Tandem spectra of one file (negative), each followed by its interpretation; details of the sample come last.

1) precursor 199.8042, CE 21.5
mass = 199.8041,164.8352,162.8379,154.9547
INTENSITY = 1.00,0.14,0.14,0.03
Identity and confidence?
Likely inorganic or metal-containing ion. A better scan would help confirm this. Confidence 0.78. Observed at 33.3 min.

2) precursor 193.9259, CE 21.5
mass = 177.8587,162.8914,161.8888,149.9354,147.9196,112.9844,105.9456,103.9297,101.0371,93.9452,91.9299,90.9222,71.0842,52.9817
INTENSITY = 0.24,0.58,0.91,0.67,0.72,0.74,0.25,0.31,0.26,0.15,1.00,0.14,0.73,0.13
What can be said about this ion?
Likely inorganic or metal-containing ion. Confidence 0.80. The spectrum may be mixed. Observed at 33.3 min.

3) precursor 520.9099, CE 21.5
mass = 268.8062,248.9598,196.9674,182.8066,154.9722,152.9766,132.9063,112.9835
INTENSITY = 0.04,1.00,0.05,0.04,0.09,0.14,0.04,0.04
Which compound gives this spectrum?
Likely inorganic or metal-containing ion. Confidence 0.80. Observed at 33.3 min.

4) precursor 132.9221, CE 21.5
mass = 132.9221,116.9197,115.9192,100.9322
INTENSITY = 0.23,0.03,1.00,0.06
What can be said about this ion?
Likely inorganic or metal-containing ion. A better scan would help confirm this. Confidence 0.76. Observed at 33.3 min.

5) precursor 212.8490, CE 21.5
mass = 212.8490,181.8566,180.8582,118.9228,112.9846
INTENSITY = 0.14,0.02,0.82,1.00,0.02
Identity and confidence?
Likely inorganic or metal-containing ion. Confidence 0.80. The spectrum may be mixed. Observed at 33.3 min.

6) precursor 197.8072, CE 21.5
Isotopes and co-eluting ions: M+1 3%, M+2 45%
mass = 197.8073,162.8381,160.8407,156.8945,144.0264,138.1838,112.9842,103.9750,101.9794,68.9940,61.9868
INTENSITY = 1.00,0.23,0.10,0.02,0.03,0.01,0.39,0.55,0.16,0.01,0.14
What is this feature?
Likely inorganic or metal-containing ion. Confidence 0.80. Observed at 33.3 min.

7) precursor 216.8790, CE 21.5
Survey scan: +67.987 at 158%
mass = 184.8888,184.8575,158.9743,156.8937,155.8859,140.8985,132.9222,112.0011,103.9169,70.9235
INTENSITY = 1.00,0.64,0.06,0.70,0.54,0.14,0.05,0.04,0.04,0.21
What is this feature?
Likely inorganic or metal-containing ion. Confidence 0.80. Observed at 33.3 min.

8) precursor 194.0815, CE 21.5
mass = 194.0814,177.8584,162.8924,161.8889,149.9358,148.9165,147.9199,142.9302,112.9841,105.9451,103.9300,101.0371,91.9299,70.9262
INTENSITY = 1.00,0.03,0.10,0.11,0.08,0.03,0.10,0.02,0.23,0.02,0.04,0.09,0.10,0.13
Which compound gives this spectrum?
Likely inorganic or metal-containing ion. A better scan would help confirm this. Confidence 0.78. The spectrum may be mixed. Observed at 33.3 min.

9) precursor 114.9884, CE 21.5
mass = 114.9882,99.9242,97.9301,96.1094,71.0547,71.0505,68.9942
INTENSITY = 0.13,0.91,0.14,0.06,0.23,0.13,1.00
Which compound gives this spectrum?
Likely inorganic or metal-containing ion. A better scan would help confirm this. Confidence 0.78. The spectrum may be mixed. Observed at 33.3 min.

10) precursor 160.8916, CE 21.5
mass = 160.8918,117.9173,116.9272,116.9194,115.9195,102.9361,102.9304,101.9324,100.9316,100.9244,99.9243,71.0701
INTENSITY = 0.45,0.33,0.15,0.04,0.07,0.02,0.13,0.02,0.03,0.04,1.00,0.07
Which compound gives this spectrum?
Likely inorganic or metal-containing ion. Confidence 0.80. The spectrum may be mixed. Observed at 33.3 min.

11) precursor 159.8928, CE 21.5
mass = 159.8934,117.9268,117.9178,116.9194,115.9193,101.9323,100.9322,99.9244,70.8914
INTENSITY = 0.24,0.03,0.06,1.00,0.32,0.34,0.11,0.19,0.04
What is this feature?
Likely inorganic or metal-containing ion. Confidence 0.80. The spectrum may be mixed. Observed at 33.3 min.

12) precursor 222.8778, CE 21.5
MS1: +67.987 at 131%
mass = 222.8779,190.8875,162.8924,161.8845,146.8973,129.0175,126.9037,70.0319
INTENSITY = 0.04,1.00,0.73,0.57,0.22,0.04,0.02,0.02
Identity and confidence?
Likely inorganic or metal-containing ion. Confidence 0.80. Observed at 33.4 min.

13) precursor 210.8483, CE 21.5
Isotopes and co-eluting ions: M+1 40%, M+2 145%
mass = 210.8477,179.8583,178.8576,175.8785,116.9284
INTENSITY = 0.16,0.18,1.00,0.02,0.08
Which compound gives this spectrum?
Likely inorganic or metal-containing ion. Confidence 0.80. Observed at 33.4 min.

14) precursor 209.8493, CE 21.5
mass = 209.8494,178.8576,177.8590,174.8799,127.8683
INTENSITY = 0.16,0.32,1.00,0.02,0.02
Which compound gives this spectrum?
Likely inorganic or metal-containing ion. Confidence 0.80. Observed at 33.4 min.

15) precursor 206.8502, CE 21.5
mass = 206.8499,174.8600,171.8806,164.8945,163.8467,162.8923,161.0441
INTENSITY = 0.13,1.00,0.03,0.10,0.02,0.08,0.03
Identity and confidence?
Likely inorganic or metal-containing ion. Confidence 0.80. Observed at 33.4 min.

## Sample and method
Species: Solanum lycopersicum
Acquired on: Thermo Q Exactive Plus Orbitrap
Study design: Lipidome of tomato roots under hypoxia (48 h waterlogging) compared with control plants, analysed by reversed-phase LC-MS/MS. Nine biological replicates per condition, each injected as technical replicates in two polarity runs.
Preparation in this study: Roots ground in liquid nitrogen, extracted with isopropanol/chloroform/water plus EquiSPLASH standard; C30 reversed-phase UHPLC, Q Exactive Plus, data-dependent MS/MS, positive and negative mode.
This injection: strain: Moneymaker; material: roots; method: C30 reversed phase, negative mode; treatment: hypoxia (48 h waterlogging); extract: isopropanol/chloroform/methanol lipid extraction
Data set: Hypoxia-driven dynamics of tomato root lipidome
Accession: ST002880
